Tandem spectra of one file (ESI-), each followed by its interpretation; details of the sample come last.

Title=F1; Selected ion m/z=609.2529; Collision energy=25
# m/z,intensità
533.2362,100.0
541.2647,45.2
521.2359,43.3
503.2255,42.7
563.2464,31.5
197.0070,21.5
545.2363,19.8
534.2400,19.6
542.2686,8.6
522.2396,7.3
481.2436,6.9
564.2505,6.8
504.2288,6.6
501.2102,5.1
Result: Neutral losses: CH2O2 to 563.2464, CH2O2 + H2O to 545.2363.

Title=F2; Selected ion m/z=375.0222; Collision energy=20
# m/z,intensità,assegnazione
187.0070,100.0,C7H7O4S-
188.0105,5.3,
107.0502,2.2,
Result: The ion is C14H15O8S2-. A better scan would help confirm this.

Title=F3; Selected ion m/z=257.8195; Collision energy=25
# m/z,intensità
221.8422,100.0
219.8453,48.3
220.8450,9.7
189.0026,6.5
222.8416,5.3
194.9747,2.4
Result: Likely inorganic or metal-containing ion.

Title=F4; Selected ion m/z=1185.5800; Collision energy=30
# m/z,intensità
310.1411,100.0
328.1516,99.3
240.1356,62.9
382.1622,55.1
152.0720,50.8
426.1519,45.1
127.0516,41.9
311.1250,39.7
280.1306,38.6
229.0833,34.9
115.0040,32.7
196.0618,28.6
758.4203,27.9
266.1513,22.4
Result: Fragments with one fitting formula: 152.0720 C8H10NO2-, 127.0516 C5H7N2O2-, 115.0040 C4H3O4-.

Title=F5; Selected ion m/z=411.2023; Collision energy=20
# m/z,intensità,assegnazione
411.2016,100.0,C21H31O8- (precursor)
343.2122,24.4,
365.1938,10.7,
344.2153,4.7,
113.0240,1.5,C5H5O3-
187.0064,1.2,
366.1975,1.1,
Result: Tentative composition C21H31O8-.

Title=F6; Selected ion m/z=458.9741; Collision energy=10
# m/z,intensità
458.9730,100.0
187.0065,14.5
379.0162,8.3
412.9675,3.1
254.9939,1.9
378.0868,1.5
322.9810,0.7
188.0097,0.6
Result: Neutral losses: CH2O2 to 412.9675, SO3 to 379.0162.

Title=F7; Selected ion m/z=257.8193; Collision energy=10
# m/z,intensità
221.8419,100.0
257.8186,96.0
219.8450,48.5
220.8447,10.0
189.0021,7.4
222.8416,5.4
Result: Likely inorganic or metal-containing ion.

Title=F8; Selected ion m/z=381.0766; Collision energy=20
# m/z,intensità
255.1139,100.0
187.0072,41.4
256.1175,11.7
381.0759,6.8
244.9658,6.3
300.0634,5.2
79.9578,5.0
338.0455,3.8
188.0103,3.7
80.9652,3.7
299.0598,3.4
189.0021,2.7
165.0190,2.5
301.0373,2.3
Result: Candidate ion formulas, none certain: C16H17N2O7S- 0.47.

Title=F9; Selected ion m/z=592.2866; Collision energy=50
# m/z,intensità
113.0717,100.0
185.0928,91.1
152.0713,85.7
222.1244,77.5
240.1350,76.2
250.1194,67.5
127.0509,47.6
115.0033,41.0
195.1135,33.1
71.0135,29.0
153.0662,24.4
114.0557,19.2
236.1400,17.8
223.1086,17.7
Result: Candidate ion formulas, none certain: C29H42N3O10- 0.19. Fragments with one fitting formula: 152.0713 C8H10NO2-, 127.0509 C5H7N2O2-, 115.0033 C4H3O4-, 114.0557 C5H8NO2-, 113.0717 C5H9N2O-, 71.0135 C3H3O2-.

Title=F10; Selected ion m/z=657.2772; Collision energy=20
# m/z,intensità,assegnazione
657.2758,100.0,C31H45O15- (precursor)
187.0075,80.6,
477.2128,61.7,C25H33O9-
433.2229,35.2,C24H33O7-
113.0248,6.4,C5H5O3-
316.9651,6.3,
478.2157,6.1,
384.9526,6.0,
175.0248,5.4,C6H7O6-
188.0105,4.6,
242.9434,3.6,
434.2256,3.0,
446.9224,2.7,
397.0029,2.5,
Result: C31H45O15-; most likely C31H46O15 as [M-H]-. No structure assigned. A better scan would help confirm this.

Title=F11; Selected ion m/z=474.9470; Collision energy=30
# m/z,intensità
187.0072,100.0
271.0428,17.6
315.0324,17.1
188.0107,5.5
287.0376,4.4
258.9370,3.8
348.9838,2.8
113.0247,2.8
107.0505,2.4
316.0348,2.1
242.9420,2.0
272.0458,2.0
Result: C16H11O11S3-; most likely C16H12O11S3 as [M-H]-. No structure assigned.

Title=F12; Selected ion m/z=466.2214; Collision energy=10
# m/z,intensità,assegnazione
466.2204,100.0,C20H37NO9P- (precursor)
407.1474,1.4,C17H28O9P- (C3H9N lost)
434.1944,0.8,C19H33NO8P- (CH4O lost)
187.0070,0.8,
398.0059,0.7,
Result: The ion is C20H37NO9P-. Likely class: Glycerophospholipids. A better scan would help confirm this.

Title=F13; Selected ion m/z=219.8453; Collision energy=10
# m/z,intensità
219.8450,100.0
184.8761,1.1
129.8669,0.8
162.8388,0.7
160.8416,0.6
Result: Likely inorganic or metal-containing ion.

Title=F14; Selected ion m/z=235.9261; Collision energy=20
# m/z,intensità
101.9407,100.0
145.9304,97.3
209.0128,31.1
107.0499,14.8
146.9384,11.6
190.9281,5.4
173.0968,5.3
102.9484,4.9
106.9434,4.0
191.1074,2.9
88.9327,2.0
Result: Likely inorganic or metal-containing ion.

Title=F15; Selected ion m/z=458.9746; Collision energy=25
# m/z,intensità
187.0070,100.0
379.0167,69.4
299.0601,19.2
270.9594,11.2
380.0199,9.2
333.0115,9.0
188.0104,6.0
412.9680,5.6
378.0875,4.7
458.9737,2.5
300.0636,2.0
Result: Candidate ion formulas, none certain: C17H16BrO8S- 0.08. Neutral losses: SO3 to 379.0167.

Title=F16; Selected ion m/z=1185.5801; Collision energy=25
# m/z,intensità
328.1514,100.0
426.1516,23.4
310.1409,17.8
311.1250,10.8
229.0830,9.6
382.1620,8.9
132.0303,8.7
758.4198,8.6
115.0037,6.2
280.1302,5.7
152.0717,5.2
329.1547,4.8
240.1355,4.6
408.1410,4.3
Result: Fragments with one fitting formula: 152.0717 C8H10NO2-, 115.0037 C4H3O4-.

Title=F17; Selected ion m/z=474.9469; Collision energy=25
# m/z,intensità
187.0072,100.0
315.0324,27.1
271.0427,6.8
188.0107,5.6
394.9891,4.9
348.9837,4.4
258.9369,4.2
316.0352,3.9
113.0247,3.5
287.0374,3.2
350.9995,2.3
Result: C16H11O11S3-; most likely C16H12O11S3 as [M-H]-. No structure assigned.

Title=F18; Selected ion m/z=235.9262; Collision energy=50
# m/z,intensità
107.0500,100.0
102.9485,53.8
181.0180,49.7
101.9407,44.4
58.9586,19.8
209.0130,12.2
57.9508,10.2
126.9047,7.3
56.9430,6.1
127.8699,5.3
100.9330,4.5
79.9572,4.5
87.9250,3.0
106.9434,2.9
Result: Likely inorganic or metal-containing ion.

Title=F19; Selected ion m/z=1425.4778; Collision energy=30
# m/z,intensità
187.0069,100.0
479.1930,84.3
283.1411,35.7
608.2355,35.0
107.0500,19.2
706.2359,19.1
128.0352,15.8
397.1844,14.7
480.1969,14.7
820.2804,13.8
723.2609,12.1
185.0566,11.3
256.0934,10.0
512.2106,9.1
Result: Fragments with one fitting formula: 128.0352 C5H6NO3-, 107.0500 C7H7O-.

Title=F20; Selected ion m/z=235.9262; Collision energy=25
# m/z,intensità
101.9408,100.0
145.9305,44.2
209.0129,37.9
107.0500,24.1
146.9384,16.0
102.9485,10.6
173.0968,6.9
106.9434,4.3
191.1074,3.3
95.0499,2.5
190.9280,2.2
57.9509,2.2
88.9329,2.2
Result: Likely inorganic or metal-containing ion.

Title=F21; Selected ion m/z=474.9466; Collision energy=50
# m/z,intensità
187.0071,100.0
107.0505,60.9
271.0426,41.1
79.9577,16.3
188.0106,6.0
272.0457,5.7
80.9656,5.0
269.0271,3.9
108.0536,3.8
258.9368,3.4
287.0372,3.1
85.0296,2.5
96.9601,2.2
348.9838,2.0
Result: Tentative composition C16H11O11S3-.

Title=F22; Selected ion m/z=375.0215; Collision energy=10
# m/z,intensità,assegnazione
187.0065,100.0,C7H7O4S-
188.0100,5.4,
Result: The ion is C14H15O8S2-. A better scan would help confirm this.

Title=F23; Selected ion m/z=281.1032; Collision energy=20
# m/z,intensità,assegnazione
237.1128,100.0,C13H17O4- (CO2 lost)
281.1031,26.3,C14H17O6- (precursor)
172.9764,9.5,
238.1164,9.3,
234.9324,4.2,
190.9867,4.0,
123.0809,3.8,
175.1125,3.1,
236.9490,2.6,
126.9044,2.4,
57.0339,2.3,
Result: Tentatively 3-carboxy-4-methyl-5-(4-oxopentyl)-2-furanpropanoic acid, CC(=O)CCCc1oc(CCC(=O)O)c(C(=O)O)c1C (C14H18O6, [M-H]-).
Ranked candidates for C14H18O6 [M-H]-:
  3-carboxy-4-methyl-5-(4-oxopentyl)-2-furanpropanoic acid, CC(=O)CCCc1oc(CCC(=O)O)c(C(=O)O)c1C 0.65
  other 0.35

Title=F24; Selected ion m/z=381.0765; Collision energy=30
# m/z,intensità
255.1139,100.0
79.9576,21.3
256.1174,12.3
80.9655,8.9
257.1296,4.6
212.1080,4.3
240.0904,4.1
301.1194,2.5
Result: Candidate ion formulas, none certain: C16H17N2O7S- 0.88. The first would be C16H18N2O7S as [M-H]-. Assuming C16H17N2O7S-: peaks explained: 257.1296 C15H17N2O2-, 255.1139 C15H15N2O2-, 212.1080 C14H14NO-, 80.9655 HO3S-.

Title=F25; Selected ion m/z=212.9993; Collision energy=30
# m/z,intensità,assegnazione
68.9958,100.0,CF3-
125.8730,73.8,
166.9935,29.3,C3HF6O- (CH2O2 lost)
177.9025,5.5,
133.0291,4.6,
169.1227,3.9,
151.1121,3.1,
79.9571,2.2,
112.9851,2.1,
Result: The ion is C4H3F6O3-. A better scan would help confirm this.

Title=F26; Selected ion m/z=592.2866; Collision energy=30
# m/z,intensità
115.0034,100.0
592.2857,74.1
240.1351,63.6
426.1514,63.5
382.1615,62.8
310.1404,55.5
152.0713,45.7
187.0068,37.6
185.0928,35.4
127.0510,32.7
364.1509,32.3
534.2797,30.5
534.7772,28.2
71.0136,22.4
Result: Candidate ion formulas, none certain: C29H42N3O10- 0.14. Fragments with one fitting formula: 152.0713 C8H10NO2-, 127.0510 C5H7N2O2-, 115.0034 C4H3O4-, 71.0136 C3H3O2-.

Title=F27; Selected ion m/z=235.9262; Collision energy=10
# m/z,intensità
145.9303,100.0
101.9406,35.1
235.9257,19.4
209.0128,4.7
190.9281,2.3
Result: Likely inorganic or metal-containing ion. A better scan would help confirm this.

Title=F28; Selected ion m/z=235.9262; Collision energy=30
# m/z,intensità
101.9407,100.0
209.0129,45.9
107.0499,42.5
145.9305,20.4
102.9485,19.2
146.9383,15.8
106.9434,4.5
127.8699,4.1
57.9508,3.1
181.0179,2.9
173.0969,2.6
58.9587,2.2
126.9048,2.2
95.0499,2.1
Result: Likely inorganic or metal-containing ion.

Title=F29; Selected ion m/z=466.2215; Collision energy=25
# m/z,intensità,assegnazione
165.1285,100.0,C11H17O-
466.2206,17.1,C20H37NO9P- (precursor)
227.1288,16.5,C12H19O4-
166.1318,8.4,
224.0692,6.2,C7H15NO5P-
241.1445,5.2,C13H21O4-
152.9957,3.5,
407.1467,3.1,
242.0797,3.0,
209.1180,2.8,
434.1944,2.5,
122.9852,2.5,
Result: A weak lead: LPC 12:2;O2, C20H38NO9P, [M-H]-. A better scan would help confirm this.

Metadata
Study organism: Homo sapiens
Title: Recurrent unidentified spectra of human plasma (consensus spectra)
